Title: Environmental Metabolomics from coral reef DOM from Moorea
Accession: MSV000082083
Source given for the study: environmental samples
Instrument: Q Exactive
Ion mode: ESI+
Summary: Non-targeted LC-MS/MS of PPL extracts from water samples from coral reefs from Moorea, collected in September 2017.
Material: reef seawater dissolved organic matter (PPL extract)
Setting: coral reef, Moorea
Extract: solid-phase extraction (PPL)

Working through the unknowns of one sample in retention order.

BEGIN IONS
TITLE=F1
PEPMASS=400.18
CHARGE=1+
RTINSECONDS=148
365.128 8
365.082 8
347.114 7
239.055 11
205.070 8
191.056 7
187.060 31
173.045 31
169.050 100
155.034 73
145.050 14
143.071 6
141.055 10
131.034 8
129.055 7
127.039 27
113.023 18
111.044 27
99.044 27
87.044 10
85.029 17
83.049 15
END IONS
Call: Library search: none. Formula: undetermined. Low-mass fragments fit 155.034 C7H7O4+, 145.050 C6H9O4+, 143.071 C7H11O3+, 141.055 C7H9O3+, 131.034 C5H7O4+, 129.055 C6H9O3+, 127.039 C6H7O3+, 113.023 C5H5O3+, 111.044 C6H7O2+, 99.044 C5H7O2+, 87.044 C4H7O2+, 85.029 C4H5O2+, 83.049 C5H7O+.

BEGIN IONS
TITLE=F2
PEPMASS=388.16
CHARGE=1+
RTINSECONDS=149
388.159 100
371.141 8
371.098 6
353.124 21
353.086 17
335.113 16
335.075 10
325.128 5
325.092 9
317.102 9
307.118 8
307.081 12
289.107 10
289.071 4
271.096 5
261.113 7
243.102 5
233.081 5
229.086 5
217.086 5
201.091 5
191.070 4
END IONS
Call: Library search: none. Formula: undetermined.

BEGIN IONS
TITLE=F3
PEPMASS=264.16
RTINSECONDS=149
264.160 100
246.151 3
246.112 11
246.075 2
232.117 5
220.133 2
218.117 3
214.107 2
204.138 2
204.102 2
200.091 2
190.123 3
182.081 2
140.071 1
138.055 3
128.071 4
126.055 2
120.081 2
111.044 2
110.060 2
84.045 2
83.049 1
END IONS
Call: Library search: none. Formula: undetermined. Low-mass fragments fit 140.071 C7H10NO2+, 138.055 C7H8NO2+, 128.071 C6H10NO2+, 126.055 C6H8NO2+, 120.081 C8H10N+, 111.044 C6H7O2+, 110.060 C6H8NO+, 84.045 C4H6NO+, 83.049 C5H7O+. Often a marker: 84.045 (glutamate or glutamine fragment); isomers are possible.

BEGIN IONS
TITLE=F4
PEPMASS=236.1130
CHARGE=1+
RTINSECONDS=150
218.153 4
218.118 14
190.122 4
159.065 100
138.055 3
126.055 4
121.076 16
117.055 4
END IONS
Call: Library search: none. Formula: undetermined. Low-mass fragments fit 159.065 C7H11O4+, 121.076 C7H9N2+.

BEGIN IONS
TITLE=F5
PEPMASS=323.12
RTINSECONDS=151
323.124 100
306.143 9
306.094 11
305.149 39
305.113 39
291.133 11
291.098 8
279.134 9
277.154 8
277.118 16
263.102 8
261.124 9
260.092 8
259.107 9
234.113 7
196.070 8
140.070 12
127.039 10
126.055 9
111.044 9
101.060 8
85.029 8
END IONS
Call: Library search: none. Formula: undetermined. Low-mass fragments fit 140.070 C7H10NO2+, 126.055 C6H8NO2+, 111.044 C6H7O2+, 101.060 C5H9O2+, 85.029 C4H5O2+.

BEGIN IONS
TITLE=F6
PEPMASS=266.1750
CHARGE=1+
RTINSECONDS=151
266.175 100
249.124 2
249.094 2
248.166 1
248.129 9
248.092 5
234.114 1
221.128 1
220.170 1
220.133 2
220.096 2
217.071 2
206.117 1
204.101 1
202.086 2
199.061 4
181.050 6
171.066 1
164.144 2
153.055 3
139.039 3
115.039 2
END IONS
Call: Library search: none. Formula: undetermined. Low-mass fragments fit 164.144 C11H18N+, 153.055 C8H9O3+, 139.039 C7H7O3+, 115.039 C5H7O3+.

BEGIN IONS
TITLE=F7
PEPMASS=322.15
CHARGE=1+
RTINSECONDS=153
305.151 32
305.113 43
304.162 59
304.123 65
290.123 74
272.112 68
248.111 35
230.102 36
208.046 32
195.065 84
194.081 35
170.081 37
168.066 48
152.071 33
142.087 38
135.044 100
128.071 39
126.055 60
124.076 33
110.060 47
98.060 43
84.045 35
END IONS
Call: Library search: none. Formula: undetermined. Low-mass fragments fit 170.081 C8H12NO3+, 142.087 C7H12NO2+, 128.071 C6H10NO2+, 126.055 C6H8NO2+, 124.076 C7H10NO+, 110.060 C6H8NO+, 98.060 C5H8NO+, 84.045 C4H6NO+. Often a marker: 84.045 (glutamate or glutamine fragment); isomers are possible.

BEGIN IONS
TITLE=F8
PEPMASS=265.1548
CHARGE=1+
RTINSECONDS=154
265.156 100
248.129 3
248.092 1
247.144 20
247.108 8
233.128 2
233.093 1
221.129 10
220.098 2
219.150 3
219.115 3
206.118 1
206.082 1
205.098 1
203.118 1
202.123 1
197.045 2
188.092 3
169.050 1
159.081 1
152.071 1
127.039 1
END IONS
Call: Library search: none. Formula: undetermined. Low-mass fragments fit 152.071 C8H10NO2+, 127.039 C6H7O3+.

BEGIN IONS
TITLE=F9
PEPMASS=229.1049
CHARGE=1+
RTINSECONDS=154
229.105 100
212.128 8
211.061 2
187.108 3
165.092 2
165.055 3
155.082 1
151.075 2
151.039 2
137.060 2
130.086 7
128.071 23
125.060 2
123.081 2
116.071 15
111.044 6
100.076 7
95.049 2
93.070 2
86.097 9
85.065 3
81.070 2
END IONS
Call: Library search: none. Formula: undetermined. Low-mass fragments fit 100.076 C5H10NO+, 93.070 C7H9+, 86.097 C5H12N+, 85.065 C5H9O+. Often a marker: 86.097 (leucine or isoleucine immonium); isomers are possible.

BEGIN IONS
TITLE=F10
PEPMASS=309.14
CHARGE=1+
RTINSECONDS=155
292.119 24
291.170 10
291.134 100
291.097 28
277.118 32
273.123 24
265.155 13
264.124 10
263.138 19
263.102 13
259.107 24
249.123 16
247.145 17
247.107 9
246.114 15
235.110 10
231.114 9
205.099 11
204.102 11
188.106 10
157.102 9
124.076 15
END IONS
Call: Reads as metal adduct ion.

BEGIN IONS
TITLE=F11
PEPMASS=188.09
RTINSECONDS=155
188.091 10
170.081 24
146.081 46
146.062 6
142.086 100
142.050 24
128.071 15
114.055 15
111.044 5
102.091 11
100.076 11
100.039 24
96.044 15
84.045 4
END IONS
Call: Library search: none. Formula: undetermined. Low-mass fragments fit 170.081 C8H12NO3+, 146.081 C6H12NO3+, 142.086 C7H12NO2+, 142.050 C6H8NO3+, 128.071 C6H10NO2+, 114.055 C5H8NO2+, 102.091 C5H12NO+, 100.076 C5H10NO+, 100.039 C4H6NO2+, 96.044 C5H6NO+.

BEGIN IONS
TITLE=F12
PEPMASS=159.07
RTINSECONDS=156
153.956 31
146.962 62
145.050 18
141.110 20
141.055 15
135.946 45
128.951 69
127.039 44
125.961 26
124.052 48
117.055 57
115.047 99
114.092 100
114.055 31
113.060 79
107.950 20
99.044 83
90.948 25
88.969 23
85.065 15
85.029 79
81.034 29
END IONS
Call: Reads as inorganic or metal-containing ion. A better scan would help confirm this.

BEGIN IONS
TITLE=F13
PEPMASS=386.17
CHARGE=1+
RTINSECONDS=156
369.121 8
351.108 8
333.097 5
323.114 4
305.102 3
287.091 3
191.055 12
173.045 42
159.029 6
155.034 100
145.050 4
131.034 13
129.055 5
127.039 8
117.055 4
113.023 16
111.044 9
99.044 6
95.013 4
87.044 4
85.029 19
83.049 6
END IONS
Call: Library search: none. Formula: undetermined. Low-mass fragments fit 173.045 C7H9O5+, 155.034 C7H7O4+, 131.034 C5H7O4+, 127.039 C6H7O3+, 113.023 C5H5O3+, 111.044 C6H7O2+, 99.044 C5H7O2+, 85.029 C4H5O2+, 83.049 C5H7O+.

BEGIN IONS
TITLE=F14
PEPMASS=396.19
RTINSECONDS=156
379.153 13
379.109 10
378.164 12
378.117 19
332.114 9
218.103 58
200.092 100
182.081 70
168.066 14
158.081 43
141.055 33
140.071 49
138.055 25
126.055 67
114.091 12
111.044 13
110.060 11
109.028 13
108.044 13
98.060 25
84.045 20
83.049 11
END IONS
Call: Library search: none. Formula: undetermined. Low-mass fragments fit 168.066 C8H10NO3+, 158.081 C7H12NO3+, 141.055 C7H9O3+, 140.071 C7H10NO2+, 138.055 C7H8NO2+, 126.055 C6H8NO2+, 114.091 C6H12NO+, 111.044 C6H7O2+, 110.060 C6H8NO+, 109.028 C6H5O2+, 108.044 C6H6NO+, 98.060 C5H8NO+, 84.045 C4H6NO+, 83.049 C5H7O+. Often a marker: 84.045 (glutamate or glutamine fragment); isomers are possible.

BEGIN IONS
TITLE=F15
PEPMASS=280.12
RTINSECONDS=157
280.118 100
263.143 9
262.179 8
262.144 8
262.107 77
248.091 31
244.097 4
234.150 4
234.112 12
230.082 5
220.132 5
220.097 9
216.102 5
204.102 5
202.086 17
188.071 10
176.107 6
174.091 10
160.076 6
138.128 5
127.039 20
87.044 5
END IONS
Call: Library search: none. Formula: undetermined. Low-mass fragments fit 138.128 C9H16N+, 127.039 C6H7O3+, 87.044 C4H7O2+.

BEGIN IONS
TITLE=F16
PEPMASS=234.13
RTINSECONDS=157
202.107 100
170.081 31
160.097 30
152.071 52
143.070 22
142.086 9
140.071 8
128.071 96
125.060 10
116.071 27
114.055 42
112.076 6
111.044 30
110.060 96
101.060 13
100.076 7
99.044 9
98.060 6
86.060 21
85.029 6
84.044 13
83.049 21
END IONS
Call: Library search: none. Formula: undetermined.

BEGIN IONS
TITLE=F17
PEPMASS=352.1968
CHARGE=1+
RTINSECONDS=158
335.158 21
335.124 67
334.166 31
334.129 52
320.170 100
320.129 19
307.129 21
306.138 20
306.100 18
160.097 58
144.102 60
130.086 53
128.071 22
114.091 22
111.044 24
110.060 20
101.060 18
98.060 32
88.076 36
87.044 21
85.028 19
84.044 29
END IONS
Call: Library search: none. Formula: undetermined. Low-mass fragments fit 160.097 C7H14NO3+, 144.102 C7H14NO2+, 130.086 C6H12NO2+, 128.071 C6H10NO2+, 114.091 C6H12NO+, 111.044 C6H7O2+, 110.060 C6H8NO+, 101.060 C5H9O2+, 98.060 C5H8NO+, 88.076 C4H10NO+, 87.044 C4H7O2+, 85.028 C4H5O2+, 84.044 C4H6NO+. Often a marker: 84.044 (glutamate or glutamine fragment); isomers are possible.

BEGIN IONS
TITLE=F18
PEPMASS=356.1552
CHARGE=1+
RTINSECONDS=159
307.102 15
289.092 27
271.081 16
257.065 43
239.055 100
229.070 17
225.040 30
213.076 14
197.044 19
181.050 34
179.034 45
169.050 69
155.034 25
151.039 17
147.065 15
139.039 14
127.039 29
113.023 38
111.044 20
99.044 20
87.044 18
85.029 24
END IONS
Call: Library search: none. Formula: undetermined. Low-mass fragments fit 155.034 C7H7O4+, 139.039 C7H7O3+, 127.039 C6H7O3+, 113.023 C5H5O3+, 111.044 C6H7O2+, 99.044 C5H7O2+, 87.044 C4H7O2+, 85.029 C4H5O2+.

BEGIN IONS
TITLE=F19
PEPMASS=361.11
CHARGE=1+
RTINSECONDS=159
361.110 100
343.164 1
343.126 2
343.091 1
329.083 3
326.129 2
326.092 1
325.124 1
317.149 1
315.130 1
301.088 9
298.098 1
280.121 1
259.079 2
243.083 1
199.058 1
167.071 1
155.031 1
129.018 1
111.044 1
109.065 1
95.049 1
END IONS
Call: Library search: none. Formula: undetermined. Low-mass fragments fit 129.018 C5H5O4+, 111.044 C6H7O2+, 109.065 C7H9O+, 95.049 C6H7O+.

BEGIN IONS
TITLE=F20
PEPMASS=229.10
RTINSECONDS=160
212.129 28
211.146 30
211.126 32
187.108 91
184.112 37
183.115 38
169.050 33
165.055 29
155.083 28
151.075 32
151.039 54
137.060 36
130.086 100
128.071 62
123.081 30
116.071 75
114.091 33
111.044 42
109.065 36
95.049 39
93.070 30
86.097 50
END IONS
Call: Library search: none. Formula: undetermined. Low-mass fragments fit 130.086 C6H12NO2+, 128.071 C6H10NO2+, 123.081 C8H11O+, 116.071 C5H10NO2+, 114.091 C6H12NO+, 111.044 C6H7O2+, 109.065 C7H9O+, 95.049 C6H7O+, 93.070 C7H9+, 86.097 C5H12N+. Often a marker: 86.097 (leucine or isoleucine immonium); isomers are possible.

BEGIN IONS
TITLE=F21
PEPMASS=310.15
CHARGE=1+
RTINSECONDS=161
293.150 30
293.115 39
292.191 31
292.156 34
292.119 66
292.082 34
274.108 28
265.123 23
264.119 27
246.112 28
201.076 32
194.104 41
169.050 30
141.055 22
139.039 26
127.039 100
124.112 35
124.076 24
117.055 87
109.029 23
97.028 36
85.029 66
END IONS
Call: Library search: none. Formula: undetermined. Low-mass fragments fit 117.055 C5H9O3+, 109.029 C6H5O2+, 97.028 C5H5O2+, 85.029 C4H5O2+.

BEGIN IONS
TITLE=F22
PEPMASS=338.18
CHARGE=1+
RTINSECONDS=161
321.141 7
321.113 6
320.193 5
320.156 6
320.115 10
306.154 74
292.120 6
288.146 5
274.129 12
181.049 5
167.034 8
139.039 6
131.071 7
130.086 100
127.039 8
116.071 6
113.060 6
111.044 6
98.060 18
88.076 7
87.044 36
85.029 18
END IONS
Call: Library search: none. Formula: undetermined. Low-mass fragments fit 139.039 C7H7O3+, 131.071 C6H11O3+, 130.086 C6H12NO2+, 127.039 C6H7O3+, 116.071 C5H10NO2+, 113.060 C6H9O2+, 111.044 C6H7O2+, 98.060 C5H8NO+, 88.076 C4H10NO+, 87.044 C4H7O2+, 85.029 C4H5O2+.
